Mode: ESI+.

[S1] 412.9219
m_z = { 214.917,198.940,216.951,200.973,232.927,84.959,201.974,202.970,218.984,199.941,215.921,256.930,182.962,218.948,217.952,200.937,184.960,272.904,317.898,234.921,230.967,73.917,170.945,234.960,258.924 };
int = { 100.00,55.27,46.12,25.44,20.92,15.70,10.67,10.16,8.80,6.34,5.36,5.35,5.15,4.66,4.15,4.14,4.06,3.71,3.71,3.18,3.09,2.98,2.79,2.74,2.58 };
Likely inorganic or metal-containing ion. (p = 0.65). Retention 54 s.

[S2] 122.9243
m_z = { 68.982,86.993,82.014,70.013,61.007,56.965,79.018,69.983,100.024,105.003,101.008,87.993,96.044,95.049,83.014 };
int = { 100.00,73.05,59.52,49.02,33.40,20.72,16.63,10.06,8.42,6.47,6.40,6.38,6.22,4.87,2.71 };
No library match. No formula scored well. Retention 69 s.

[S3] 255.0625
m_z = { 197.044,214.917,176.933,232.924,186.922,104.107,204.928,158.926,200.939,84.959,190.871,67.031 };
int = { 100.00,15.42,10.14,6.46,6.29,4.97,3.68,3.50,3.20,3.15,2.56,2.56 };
Ion formula C10H16KO5+; adduct and structure open. This ion alone may not settle the call. Much of the strong signal is not assigned to this ion. Retention 68 s.

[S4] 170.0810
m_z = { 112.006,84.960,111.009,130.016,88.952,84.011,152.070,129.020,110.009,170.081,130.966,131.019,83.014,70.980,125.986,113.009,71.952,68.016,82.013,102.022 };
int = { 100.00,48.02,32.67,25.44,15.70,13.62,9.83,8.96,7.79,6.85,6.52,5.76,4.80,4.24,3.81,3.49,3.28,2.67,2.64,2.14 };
Ion formula C8H12NO3+; adduct and structure open. This ion alone may not settle the call. Much of the strong signal is not assigned to this ion. Retention 66 s.

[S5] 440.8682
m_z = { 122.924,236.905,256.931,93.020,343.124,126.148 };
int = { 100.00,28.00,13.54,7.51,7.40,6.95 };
Likely inorganic or metal-containing ion. (p = 0.65). Retention 66 s.

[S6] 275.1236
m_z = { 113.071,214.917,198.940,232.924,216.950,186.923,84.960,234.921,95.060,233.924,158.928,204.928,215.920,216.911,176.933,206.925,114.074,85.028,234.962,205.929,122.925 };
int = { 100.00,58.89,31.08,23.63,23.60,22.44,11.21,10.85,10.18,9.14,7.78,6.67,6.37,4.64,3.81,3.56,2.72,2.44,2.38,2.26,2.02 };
Ion C11H19N2O6+, likely [M+H]+ of C11H18N2O6; structure open. Much of the strong signal is not assigned to this ion. Retention 63 s.

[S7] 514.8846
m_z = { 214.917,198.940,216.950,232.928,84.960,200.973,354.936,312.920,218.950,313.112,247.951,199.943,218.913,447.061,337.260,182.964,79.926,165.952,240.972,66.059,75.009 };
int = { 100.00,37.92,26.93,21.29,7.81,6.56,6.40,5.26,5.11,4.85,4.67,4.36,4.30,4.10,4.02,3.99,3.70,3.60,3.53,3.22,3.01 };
Likely inorganic or metal-containing ion. (p = 0.65). Retention 60 s.

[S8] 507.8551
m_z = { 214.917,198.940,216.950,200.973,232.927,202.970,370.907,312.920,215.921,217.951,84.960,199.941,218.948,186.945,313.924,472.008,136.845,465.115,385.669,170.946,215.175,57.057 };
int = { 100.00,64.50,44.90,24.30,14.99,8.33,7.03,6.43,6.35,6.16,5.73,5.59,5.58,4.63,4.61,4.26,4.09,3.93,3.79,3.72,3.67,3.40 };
Likely inorganic or metal-containing ion. (p = 0.65). Retention 60 s.

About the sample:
Listed for the study as a whole: Aspergillaceae sp., Meruliaceae sp.
MS platform: Q Exactive Plus
Extract: 50/50 methanol/water
Material: unwetted wood shavings
Dataset: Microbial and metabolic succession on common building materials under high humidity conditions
